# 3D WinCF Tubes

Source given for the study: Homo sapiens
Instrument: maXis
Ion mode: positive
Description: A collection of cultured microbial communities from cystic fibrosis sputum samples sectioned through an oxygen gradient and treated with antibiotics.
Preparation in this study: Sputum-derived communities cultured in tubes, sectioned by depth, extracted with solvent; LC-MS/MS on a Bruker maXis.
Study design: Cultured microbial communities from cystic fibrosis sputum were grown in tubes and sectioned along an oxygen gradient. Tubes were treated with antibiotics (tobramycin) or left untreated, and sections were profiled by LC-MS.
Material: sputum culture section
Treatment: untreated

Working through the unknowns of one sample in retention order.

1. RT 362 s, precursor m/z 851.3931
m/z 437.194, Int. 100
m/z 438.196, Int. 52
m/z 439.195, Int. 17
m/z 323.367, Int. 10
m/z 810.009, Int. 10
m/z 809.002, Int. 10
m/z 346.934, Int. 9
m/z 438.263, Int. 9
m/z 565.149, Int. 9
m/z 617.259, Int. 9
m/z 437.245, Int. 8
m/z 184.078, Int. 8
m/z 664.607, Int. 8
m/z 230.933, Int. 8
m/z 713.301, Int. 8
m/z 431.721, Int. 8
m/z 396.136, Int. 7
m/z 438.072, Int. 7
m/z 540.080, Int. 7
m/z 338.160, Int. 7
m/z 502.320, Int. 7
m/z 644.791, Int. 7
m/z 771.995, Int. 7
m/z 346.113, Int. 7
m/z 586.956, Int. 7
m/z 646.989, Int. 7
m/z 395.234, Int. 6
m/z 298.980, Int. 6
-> Tentative composition C48H60NaO12+. A better scan would help confirm this. (p = 0.76)

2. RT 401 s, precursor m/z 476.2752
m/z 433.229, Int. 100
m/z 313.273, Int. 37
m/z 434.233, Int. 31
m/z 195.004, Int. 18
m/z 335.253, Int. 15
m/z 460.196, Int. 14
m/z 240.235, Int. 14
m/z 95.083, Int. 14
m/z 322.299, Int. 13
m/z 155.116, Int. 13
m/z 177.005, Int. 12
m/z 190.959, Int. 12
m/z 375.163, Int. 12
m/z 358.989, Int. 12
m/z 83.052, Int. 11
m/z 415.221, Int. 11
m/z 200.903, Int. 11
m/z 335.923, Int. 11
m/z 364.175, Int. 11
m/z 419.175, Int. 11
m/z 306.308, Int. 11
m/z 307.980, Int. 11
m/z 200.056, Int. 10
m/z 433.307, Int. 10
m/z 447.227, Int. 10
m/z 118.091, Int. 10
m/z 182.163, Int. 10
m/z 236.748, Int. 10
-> Mass differences fit C2H8NO4P to 335.253. Likely the lipid LPE 16:0 (C21H44NO7P, [M+Na]+).

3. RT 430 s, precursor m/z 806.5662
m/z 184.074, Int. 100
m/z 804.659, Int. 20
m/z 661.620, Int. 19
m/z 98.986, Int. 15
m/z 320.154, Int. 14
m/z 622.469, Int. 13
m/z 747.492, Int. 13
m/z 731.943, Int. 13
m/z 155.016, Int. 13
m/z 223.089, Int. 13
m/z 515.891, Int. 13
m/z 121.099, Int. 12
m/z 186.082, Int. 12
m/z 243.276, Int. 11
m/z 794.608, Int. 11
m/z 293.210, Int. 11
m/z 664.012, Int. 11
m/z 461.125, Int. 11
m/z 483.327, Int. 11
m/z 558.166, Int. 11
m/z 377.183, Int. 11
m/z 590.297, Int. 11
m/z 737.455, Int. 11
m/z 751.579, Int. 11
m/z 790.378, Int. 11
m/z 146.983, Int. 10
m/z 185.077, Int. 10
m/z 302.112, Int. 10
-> Mass differences fit C3H9N to 747.492. Likely the lipid PC 38:6 (C46H80NO8P, [M+H]+).

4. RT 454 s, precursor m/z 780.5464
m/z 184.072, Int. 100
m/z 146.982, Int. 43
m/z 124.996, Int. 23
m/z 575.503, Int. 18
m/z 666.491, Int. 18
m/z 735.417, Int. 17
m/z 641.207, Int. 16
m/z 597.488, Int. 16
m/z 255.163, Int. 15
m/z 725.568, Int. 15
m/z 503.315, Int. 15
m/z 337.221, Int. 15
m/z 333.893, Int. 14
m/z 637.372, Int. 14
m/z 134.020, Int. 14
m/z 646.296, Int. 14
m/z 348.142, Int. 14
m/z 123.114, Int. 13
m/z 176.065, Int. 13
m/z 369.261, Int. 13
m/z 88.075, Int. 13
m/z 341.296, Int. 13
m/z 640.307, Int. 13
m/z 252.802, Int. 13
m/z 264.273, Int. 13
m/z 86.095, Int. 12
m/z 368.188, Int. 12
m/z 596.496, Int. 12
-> Tentative composition C44H79NO8P+. A better scan would help confirm this. (p = 0.67)

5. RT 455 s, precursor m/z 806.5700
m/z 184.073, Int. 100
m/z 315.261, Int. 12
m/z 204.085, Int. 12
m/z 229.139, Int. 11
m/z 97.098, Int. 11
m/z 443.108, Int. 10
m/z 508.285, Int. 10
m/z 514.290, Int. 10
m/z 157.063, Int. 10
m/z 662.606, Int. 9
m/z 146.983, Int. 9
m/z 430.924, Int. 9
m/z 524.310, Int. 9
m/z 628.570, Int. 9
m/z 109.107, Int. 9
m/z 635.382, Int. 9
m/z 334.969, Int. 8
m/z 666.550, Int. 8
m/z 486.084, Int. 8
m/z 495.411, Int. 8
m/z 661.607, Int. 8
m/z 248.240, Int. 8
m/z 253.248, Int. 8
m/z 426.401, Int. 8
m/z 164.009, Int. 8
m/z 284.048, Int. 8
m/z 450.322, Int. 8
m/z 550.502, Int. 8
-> Peaks explained: 514.290 C26H45NO7P+, 204.085 C8H14NO5+, 157.063 C4H14O4P+. Likely the lipid PC 38:6 (C46H80NO8P, [M+H]+). (p = 0.74)

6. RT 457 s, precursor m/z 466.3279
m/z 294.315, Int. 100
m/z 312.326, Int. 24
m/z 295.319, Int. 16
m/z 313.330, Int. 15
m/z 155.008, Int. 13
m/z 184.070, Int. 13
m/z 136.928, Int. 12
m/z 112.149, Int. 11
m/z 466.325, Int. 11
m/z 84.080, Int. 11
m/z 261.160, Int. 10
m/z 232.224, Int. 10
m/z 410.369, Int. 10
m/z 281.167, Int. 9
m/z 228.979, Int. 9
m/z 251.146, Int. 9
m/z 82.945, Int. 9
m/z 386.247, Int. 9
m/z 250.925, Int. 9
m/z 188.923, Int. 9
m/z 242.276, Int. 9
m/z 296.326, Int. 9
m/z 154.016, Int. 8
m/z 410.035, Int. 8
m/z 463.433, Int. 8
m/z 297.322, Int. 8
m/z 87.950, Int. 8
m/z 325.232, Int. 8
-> A weak lead: LPE O-18:1, C23H48NO6P, [M+H]+. (p = 0.57)

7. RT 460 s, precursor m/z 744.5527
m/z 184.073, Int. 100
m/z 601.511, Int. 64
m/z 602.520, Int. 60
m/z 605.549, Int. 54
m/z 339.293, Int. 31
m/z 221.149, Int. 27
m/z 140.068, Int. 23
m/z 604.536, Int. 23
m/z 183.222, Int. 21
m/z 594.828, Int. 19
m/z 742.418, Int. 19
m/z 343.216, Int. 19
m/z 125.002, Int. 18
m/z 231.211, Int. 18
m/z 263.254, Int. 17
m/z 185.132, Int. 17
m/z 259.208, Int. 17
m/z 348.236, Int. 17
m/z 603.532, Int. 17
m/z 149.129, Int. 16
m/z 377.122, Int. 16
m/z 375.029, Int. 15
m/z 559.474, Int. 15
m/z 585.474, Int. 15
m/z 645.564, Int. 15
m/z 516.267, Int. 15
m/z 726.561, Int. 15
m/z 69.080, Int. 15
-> Mass differences fit C2H8NO4P to 603.532. Tentative composition C41H79NO8P+. Class: Glycerophospholipids. (p = 0.74)

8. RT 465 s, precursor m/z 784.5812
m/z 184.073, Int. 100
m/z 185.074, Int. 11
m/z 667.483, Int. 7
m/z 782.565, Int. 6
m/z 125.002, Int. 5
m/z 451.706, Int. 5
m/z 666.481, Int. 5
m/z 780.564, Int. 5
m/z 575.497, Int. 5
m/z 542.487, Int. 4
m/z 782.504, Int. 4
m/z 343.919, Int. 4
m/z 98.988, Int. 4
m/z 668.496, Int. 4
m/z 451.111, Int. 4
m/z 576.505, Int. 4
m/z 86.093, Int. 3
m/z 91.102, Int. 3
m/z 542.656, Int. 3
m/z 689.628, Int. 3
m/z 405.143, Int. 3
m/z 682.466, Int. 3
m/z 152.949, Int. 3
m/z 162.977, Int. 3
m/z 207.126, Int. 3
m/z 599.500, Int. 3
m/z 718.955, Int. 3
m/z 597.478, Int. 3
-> Fragments: 667.483 C42H68O4P+, 666.481 C38H69NO6P+. Likely the lipid PC 36:3 (C44H82NO8P, [M+H]+). (p = 0.74)

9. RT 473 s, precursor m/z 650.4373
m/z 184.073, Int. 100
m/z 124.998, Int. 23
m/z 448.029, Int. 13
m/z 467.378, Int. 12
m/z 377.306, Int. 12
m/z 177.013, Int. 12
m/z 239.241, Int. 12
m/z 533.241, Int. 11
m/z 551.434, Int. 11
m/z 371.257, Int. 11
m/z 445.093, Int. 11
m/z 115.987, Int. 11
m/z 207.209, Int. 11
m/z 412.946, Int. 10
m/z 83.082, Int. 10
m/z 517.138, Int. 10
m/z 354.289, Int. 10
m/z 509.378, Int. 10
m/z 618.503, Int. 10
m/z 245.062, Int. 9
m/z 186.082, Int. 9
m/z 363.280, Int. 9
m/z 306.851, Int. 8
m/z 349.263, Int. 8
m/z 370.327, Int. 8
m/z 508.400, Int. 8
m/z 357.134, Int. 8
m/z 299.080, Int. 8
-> Assigned ions: 551.434 C33H59O6+, 377.306 C24H41O3+, 207.209 C15H27+, 124.998 C2H6O4P+. A weak lead: PC 25:1;O, C33H64NO9P, [M+H]+. (p = 0.70)

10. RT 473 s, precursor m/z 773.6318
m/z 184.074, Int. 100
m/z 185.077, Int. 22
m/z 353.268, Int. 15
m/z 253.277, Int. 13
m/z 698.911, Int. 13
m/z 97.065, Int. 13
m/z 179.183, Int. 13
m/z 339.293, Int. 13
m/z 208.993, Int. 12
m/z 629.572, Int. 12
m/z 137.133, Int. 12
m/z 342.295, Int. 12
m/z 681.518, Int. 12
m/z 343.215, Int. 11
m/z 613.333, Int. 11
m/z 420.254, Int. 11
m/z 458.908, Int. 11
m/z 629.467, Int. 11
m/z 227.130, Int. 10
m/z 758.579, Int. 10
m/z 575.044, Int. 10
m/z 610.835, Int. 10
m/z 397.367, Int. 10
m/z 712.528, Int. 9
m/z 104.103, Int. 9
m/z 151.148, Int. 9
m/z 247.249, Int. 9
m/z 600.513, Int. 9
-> Low-mass fragments fit 151.148 C11H19+, 137.133 C10H17+.

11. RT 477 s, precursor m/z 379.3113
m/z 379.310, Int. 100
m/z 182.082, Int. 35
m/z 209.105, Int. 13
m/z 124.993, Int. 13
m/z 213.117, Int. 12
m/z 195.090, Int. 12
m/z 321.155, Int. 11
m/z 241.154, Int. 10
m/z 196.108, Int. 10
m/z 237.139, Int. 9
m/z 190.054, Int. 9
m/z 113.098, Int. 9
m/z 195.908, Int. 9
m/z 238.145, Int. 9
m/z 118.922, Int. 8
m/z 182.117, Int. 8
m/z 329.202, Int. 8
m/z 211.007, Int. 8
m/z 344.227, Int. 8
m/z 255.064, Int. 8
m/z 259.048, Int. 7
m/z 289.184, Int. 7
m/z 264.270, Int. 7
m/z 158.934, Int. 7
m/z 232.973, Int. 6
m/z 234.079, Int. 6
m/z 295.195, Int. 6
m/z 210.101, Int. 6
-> Tentative composition C24H40N2Na+. A better scan would help confirm this.

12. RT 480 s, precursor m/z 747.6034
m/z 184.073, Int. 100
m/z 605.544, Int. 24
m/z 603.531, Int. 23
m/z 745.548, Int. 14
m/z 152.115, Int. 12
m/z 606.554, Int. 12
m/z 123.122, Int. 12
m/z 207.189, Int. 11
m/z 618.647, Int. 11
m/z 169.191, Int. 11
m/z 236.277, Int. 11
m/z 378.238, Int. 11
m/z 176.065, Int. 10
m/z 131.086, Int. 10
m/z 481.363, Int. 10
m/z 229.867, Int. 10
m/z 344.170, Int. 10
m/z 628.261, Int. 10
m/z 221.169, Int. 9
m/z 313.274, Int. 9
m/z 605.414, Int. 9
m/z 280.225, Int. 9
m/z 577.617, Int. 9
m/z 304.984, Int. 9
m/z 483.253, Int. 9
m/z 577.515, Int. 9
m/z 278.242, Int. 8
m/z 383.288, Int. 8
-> A weak lead: SM 36:0;O4, C41H85N2O8P, [M+H-H2O]+. (p = 0.57)

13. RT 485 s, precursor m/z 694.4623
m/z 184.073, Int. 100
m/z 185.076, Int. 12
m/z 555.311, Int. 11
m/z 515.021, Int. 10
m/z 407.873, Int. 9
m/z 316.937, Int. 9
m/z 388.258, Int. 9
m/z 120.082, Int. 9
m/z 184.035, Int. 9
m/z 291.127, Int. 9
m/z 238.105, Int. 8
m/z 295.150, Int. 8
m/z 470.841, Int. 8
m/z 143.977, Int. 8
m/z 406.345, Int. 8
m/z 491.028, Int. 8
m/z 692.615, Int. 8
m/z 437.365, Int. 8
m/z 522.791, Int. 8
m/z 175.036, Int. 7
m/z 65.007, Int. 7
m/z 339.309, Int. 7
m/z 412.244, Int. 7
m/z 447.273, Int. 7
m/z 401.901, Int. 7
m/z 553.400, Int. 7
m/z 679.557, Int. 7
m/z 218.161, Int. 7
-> Tentative composition C35H69NO10P+. A better scan would help confirm this. (p = 0.73).
Structure candidates for C35H69NO10P [M]+, most likely first: CCCCCCCCCCCC(=O)OC1C(COP(=O)(O)OCC[N+](C)(C)C)OC(OC)C1OC(=O)CCCCCCCCCCC (11%); other (89%)

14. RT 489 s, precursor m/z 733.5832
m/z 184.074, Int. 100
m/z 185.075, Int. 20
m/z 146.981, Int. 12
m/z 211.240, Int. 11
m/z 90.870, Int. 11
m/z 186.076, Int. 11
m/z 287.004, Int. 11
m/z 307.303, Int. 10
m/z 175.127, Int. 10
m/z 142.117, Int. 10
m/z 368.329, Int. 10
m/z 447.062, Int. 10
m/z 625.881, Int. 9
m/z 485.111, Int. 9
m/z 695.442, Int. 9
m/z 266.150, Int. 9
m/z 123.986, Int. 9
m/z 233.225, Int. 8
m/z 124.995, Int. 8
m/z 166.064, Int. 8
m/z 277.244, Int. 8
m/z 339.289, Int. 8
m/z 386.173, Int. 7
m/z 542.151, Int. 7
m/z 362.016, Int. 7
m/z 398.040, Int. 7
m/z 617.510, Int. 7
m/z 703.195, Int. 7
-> Tentative composition C40H82N2O7P+. (p = 0.74)

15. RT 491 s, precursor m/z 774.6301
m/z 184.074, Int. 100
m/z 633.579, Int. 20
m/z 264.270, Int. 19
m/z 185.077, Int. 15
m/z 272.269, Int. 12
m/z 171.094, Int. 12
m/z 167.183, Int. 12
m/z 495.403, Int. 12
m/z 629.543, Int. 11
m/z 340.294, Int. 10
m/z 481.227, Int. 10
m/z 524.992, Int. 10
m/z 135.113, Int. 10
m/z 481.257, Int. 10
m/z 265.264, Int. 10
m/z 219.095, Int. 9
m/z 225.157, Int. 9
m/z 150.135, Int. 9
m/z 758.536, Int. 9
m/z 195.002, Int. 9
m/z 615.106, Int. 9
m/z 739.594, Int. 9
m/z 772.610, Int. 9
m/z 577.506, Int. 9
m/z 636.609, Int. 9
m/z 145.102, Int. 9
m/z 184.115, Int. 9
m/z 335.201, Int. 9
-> A weak lead: PC O-36:1, C44H88NO7P, [M+H]+. A better scan would help confirm this. (p = 0.64)

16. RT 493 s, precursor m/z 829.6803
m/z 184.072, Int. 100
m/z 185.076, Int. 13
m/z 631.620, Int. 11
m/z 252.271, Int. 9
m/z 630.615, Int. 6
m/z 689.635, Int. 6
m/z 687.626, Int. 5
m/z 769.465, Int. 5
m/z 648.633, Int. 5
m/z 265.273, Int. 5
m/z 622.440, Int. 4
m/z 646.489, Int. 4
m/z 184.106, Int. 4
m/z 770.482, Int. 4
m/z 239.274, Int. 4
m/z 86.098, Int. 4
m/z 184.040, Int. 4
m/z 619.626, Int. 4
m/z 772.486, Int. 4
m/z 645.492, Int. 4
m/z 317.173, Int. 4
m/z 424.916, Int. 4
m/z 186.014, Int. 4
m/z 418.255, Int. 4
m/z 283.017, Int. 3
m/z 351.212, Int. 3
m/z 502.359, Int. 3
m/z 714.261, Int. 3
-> Tentative composition C47H94N2O7P+. (p = 0.74)

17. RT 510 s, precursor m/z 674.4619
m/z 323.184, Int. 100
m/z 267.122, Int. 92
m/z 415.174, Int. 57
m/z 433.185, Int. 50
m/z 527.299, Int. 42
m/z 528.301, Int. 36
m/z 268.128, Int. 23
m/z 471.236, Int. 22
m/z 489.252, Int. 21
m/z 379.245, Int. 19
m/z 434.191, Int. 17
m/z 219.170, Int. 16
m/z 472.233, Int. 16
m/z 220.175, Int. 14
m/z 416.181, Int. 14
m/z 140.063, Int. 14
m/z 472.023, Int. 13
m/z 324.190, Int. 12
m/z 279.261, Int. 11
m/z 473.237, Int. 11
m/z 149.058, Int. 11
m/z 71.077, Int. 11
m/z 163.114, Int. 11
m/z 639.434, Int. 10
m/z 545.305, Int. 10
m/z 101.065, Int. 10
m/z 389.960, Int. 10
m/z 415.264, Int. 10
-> Composition C39H64NO8+; not identified further. A better scan would help confirm this.

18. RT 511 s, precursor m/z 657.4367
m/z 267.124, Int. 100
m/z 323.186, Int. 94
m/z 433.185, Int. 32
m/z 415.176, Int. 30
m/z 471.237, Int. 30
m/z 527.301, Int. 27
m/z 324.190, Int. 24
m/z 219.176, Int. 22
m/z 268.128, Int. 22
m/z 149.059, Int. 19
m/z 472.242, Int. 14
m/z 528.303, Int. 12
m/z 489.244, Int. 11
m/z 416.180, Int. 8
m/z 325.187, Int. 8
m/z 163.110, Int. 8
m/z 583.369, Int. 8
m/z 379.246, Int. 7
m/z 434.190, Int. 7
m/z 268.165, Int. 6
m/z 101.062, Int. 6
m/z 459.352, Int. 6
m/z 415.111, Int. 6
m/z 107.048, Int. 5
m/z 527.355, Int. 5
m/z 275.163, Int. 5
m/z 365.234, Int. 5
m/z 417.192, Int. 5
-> Tentatively CC(C)(C)c1cc(CCC(=O)OCC(CO)(CO)COC(=O)CCc2cc(C(C)(C)C)c(O)c(C(C)(C)C)c2)cc(C(C)(C)C)c1O (C39H60O8, [M+H]+). (p = 0.63).
Structure candidates for C39H60O8 [M+H]+, most likely first: CC(C)(C)c1cc(CCC(=O)OCC(CO)(CO)COC(=O)CCc2cc(C(C)(C)C)c(O)c(C(C)(C)C)c2)cc(C(C)(C)C)c1O (63%); CC(C)(C)c1cc(CCC(=O)OCC(C)(COC(=O)CCc2cc(C(C)(C)C)c(O)c(C(C)(C)C)c2)C(O)O)cc(C(C)(C)C)c1O (7%); other (30%)

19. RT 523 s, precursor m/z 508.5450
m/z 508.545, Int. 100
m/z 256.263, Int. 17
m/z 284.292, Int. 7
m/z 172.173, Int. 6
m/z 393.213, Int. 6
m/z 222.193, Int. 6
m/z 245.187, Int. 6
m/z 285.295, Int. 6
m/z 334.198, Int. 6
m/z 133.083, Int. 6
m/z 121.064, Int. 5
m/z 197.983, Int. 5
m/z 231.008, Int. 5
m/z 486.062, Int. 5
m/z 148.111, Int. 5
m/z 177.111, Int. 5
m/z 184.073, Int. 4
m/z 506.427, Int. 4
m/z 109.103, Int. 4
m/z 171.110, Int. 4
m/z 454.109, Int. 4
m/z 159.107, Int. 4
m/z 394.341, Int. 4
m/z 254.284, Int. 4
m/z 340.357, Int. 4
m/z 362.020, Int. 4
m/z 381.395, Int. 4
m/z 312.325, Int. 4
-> Tentative composition C34H70NO+.
